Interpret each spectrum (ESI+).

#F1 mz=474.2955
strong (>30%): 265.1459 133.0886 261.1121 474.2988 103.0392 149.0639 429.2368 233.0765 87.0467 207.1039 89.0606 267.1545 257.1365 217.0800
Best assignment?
Ion formula C20H44NO11+; adduct and structure open. A better scan would help confirm this. RT 3.0 min.

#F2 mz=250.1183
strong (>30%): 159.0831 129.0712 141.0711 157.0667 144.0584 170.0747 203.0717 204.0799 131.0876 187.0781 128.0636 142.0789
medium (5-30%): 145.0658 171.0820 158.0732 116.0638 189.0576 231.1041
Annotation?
Ion formula probably C14H17O4+. The selected precursor is its M+1 isotope peak. Confidence 0.79. RT 3.1 min.

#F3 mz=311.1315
strong (>30%): 237.0935 [C16H13O2+ (loss of C3H6O2)] 149.0611 [C9H9O2+] 105.0347 [C7H5O+] 211.0779 [C14H11O2+] 219.0819 [C16H11O+ (loss of C3H8O3)]
medium (5-30%): 309.1710 209.0994 [C15H13O+] 199.0760 [C13H11O2+] 241.0875 [C15H13O3+ (loss of C4H6O)] 238.0988 223.0774 [C15H11O2+ (loss of C4H8O2)] 194.0753 191.0896 275.1089 [C19H15O2+ (loss of 2 H2O)] 221.0986 [C16H13O+ (loss of C3H6O3)] 181.1004 165.0717 [C13H9+] 151.0421
Annotation?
Ion formula probably C19H19O4+. A better scan would help confirm this. Confidence 0.74. RT 3.5 min.

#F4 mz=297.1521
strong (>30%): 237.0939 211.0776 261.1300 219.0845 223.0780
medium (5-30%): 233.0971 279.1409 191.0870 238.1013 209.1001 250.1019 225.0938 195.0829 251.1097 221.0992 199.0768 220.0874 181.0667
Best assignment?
Likely metal adduct ion. Confidence 0.77. RT 3.6 min.

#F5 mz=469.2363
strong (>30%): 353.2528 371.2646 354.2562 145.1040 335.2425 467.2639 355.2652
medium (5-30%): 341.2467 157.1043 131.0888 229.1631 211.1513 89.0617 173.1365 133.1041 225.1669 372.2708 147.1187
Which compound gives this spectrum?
Fragments with one fitting formula: 147.1187 C11H15+, 89.0617 C4H9O2+. Possible markers: 89.0617 (polyethylene glycol unit). RT 3.9 min.

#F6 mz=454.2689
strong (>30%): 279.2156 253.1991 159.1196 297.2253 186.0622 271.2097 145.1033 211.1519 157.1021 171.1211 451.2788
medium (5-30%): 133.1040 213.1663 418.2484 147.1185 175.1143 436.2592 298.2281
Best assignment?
Mass differences fit H2O to 436.2592, 2 H2O to 418.2484. Fragments with one fitting formula: 147.1185 C11H15+. RT 3.9 min.

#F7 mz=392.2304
strong (>30%): 253.1990 159.1199 [C9H19S+] 157.1039 145.1038
medium (5-30%): 271.2090 254.2043 197.1359 [C12H21S+] 171.1221 [C10H19S+] 143.0870 [C11H11+] 121.1039 199.1522 [C12H23S+] 133.1022 [C10H13+] 131.0874 [C10H11+] 392.2293 [C22H34NO3S+ (precursor)] 147.1195 211.1507 107.0859 [C8H11+] 185.1368 [C11H21S+]
What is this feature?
Ion formula probably C22H34NO3S+. Confidence 0.69. RT 4.0 min.

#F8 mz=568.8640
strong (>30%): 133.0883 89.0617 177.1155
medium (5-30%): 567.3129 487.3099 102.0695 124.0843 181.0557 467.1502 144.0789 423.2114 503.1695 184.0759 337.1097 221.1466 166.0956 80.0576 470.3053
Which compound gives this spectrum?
Fragments with one fitting formula: 89.0617 C4H9O2+. Possible markers: 89.0617 (polyethylene glycol unit). RT 4.0 min.

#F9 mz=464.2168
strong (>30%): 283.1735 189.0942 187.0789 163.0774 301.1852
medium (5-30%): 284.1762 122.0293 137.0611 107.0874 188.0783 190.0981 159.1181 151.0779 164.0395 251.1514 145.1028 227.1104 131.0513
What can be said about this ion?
Fragments with one fitting formula: 159.1181 C12H15+, 145.1028 C11H13+, 107.0874 C8H11+. RT 4.1 min.

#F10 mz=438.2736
strong (>30%): 281.2302 299.2415 159.1201 [C9H19S+] 157.1050 [C9H17S+] 435.2451
medium (5-30%): 282.2343 133.1020 [C10H13+] 213.1664 [C16H21+] 145.1023 [C11H13+] 420.2619 [C24H38NO3S+ (loss of H2O)] 175.1149 [C9H19OS+] 211.1513 147.1183 [C11H15+] 149.1349 [C11H17+] 239.1820 185.1339 [C14H17+] 131.0885 [C7H15S+] 225.1663
Identity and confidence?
Ion C24H40NO4S+, likely [M+H]+ of C24H39NO4S; structure open. Class: Steroids and steroid derivatives. Confidence 0.83. RT 4.1 min.

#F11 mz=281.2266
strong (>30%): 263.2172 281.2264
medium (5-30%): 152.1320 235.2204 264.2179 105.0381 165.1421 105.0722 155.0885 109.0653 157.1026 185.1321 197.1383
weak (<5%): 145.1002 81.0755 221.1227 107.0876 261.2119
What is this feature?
Mass differences fit H2O to 263.2172, CH2O2 to 235.2204. Fragments with one fitting formula: 157.1026 C12H13+. RT 4.2 min.

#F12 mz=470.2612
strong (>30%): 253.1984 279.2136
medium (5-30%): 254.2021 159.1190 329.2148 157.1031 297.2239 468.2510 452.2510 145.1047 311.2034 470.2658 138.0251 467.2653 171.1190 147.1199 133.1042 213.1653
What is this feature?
Mass differences fit H2O to 452.2510. Fragments with one fitting formula: 157.1031 C12H13+. RT 4.3 min.

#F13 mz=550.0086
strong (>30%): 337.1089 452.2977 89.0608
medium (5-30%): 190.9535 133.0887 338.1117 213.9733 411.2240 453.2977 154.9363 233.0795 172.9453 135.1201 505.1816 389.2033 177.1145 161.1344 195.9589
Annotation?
Fragments with one fitting formula: 161.1344 C12H17+, 89.0608 C4H9O2+. Possible markers: 89.0608 (polyethylene glycol unit). RT 4.4 min.

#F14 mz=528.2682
strong (>30%): 309.2607 355.2680 430.2996 [C26H40NO4+ (loss of H2O4S)] 337.2567 310.2638
medium (5-30%): 427.2787 356.2693 425.2722 [C24H41O4S+] 215.1806 [C16H23+] 431.3042 412.2869 [C23H42NO3S+] 338.2572 107.0875 [C8H11+] 319.2462 525.2437 145.1017 [C11H13+] 255.2134 261.1123 [C15H17O4+]
What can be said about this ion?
Ion C26H42NO8S+, likely [M+H]+ of C26H41NO8S; structure open. Class: Steroids and steroid derivatives. Confidence 0.79. RT 4.4 min.
Chance of each structure for C26H41NO8S [M+H]+: CC(CCC(=O)NCC(=O)O)C1CCC2C3CCC4CC(OS(=O)(=O)O)CCC4(C)C3CC(=O)C12C (in silico) 0.12 | not listed 0.88

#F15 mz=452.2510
strong (>30%): 295.2085
medium (5-30%): 251.1808 [C19H23+] 159.1183 [C12H15+] 277.1974 [C21H25+] 296.2106 327.1787 [C21H27OS+] 435.2230 [C24H35O5S+ (loss of NH3)] 253.1979 237.1646 [C18H21+] 211.1506 [C16H19+] 157.1030 [C12H13+] 252.1877 122.0287 [C3H8NO2S+] 145.1014 [C11H13+] 225.1647 [C17H21+] 209.1369 [C13H21S+] 452.2506 [C24H38NO5S+ (precursor)] 147.1190 [C11H15+]
Which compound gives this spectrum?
Ion C24H38NO5S+, likely [M+H]+ of C24H37NO5S; structure open. Class: Steroids and steroid derivatives. Confidence 0.74. RT 4.5 min.

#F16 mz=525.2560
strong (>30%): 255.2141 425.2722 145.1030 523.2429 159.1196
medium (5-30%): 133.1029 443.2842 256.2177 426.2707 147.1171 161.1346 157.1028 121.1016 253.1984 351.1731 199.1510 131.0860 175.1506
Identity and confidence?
Fragments with one fitting formula: 157.1028 C12H13+, 145.1030 C11H13+, 133.1029 C10H13+. RT 4.5 min.

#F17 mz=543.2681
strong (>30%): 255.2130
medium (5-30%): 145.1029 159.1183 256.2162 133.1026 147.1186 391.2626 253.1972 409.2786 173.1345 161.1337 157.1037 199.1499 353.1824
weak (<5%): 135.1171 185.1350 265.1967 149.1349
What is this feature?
Fragments with one fitting formula: 161.1337 C12H17+, 159.1183 C12H15+, 147.1186 C11H15+, 145.1029 C11H13+, 133.1026 C10H13+. RT 4.5 min.

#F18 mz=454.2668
strong (>30%): 253.1982 279.2144 297.2251
medium (5-30%): 159.1192 [C12H15+] 186.0612 [C8H12NO2S+] 280.2172 211.1497 [C16H19+] 254.2017 145.1035 [C11H13+] 147.1190 [C11H15+] 223.1506 [C17H19+] 157.1033 [C12H13+] 171.1186 [C13H15+] 197.1348 [C15H17+] 185.1359 [C11H21S+] 400.2363 [C24H34NO2S+ (loss of 3 H2O)] 418.2447 [C24H36NO3S+ (loss of 2 H2O)] 183.1191 [C14H15+]
What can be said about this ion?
Ion C24H40NO5S+, likely [M+H]+ of C24H39NO5S; structure open. Confidence 0.73. RT 4.6 min.

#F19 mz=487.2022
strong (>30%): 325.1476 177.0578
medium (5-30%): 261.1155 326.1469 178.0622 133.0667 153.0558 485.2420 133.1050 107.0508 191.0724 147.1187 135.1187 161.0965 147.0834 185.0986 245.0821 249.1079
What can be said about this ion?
Mass differences fit C6H10O5 to 325.1476. Fragments with one fitting formula: 147.1187 C11H15+, 135.1187 C10H15+. RT 4.6 min.

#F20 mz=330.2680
strong (>30%): 149.0618 [C9H9O2+]
medium (5-30%): 105.0361 170.1197 [C9H16NO2+] 109.1022 [C8H13+] 209.0626 188.1317 152.1092 [C9H14NO+] 150.0656
weak (<5%): 153.0930 [C9H13O2+] 107.0878 158.1578 93.0710 67.0556 147.1183 95.0514 124.1131 81.0725 135.0805
Identity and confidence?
Ion formula probably C18H36NO4+. Confidence 0.51. RT 4.6 min.

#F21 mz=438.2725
strong (>30%): 281.2291
medium (5-30%): 282.2325 435.2769 213.1669 420.2621 [C24H38NO3S+ (loss of H2O)] 159.1196 [C9H19S+] 145.1033 [C11H13+] 171.1185 [C13H15+] 173.1354 [C10H21S+] 185.1361 [C11H21S+] 435.2407 402.2478 [C24H36NO2S+ (loss of 2 H2O)] 199.1511 187.1513 [C11H23S+] 147.1190 [C11H15+] 225.1662 [C17H21+] 157.1033 [C12H13+] 131.0873 [C10H11+]
Identity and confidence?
Ion formula probably C24H40NO4S+. A better scan would help confirm this. Confidence 0.67. RT 4.7 min.

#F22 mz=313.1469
strong (>30%): 295.1360 [C19H19O3+ (loss of H2O)] 149.0618 [C9H9O2+] 225.0566 [C14H9O3+ (loss of C5H12O)]
medium (5-30%): 105.0354 [C7H5O+] 296.1386 199.0775 [C13H11O2+] 241.0885 [C15H13O3+ (loss of C4H8O)] 227.0716 [C14H11O3+ (loss of C5H10O)] 213.0576 [C13H9O3+] 129.0713 [C10H9+] 238.1006
weak (<5%): 197.0623 [C13H9O2+] 198.0699 225.0929 [C15H13O2+ (loss of C4H8O2)] 226.0615 141.0728 169.0677 211.0786
Annotation?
Ion C19H21O4+, likely [M+H]+ of C19H20O4; structure open. Confidence 0.82. RT 4.7 min.

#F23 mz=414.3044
strong (>30%): 149.0618 [C9H9O2+]
medium (5-30%): 339.2721 [C24H35O+ (loss of C2H5NO2)] 414.3030 [C26H40NO3+ (precursor)] 105.0348 [C7H5O+] 109.1027 [C8H13+] 135.1176 [C10H15+] 340.2753 215.1820 [C16H23+] 173.1350 [C13H17+] 147.1205 213.1654 [C16H21+] 95.0877 119.0889 133.1028 [C10H13+] 149.0967 [C10H13O+] 150.0624 161.1366 158.0849
Which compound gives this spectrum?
Ion formula probably C26H40NO3+. Confidence 0.54. RT 4.8 min.

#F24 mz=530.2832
strong (>30%): 414.3038 [C23H44NO3S+] 339.2702 [C24H35O+] 415.3080
medium (5-30%): 321.2624 215.1820 [C16H23+] 147.1182 [C11H15+] 161.1345 [C12H17+] 340.2775 322.2643 158.0832 [C7H12NO3+] 135.1189 [C10H15+] 243.2156 [C15H31S+] 213.1643 [C16H21+] 201.1660 [C15H21+] 159.1175 [C12H15+] 261.1154 255.2124 [C19H27+] 229.1640 [C13H25OS+]
What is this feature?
Likely glycodeoxycholic acid 3-sulfate, CC(CCC(=O)NCC(=O)O)C1CCC2C3CCC4CC(OS(=O)(=O)O)CCC4(C)C3CC(O)C12C or a close isomer (C26H43NO8S, [M+H]+). Class: Steroids and steroid derivatives. Confidence 0.76. RT 4.8 min.
Chance of each structure for C26H43NO8S [M+H]+: glycodeoxycholic acid 3-sulfate, CC(CCC(=O)NCC(=O)O)C1CCC2C3CCC4CC(OS(=O)(=O)O)CCC4(C)C3CC(O)C12C 0.16 | CC(CCC(=O)NCC(=O)O)C1CCC2C3C(O)CC4CC(OS(=O)(=O)O)CCC4(C)C3CCC12C 0.06 | not listed 0.78

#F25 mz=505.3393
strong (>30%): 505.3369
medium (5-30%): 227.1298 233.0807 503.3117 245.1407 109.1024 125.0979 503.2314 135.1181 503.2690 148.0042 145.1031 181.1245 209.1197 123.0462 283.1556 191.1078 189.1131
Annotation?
Fragments with one fitting formula: 145.1031 C11H13+, 135.1181 C10H15+, 125.0979 C8H13O+, 109.1024 C8H13+. RT 5.0 min.

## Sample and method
Organism or sample type: Homo sapiens
Instrument: maXis
Preparation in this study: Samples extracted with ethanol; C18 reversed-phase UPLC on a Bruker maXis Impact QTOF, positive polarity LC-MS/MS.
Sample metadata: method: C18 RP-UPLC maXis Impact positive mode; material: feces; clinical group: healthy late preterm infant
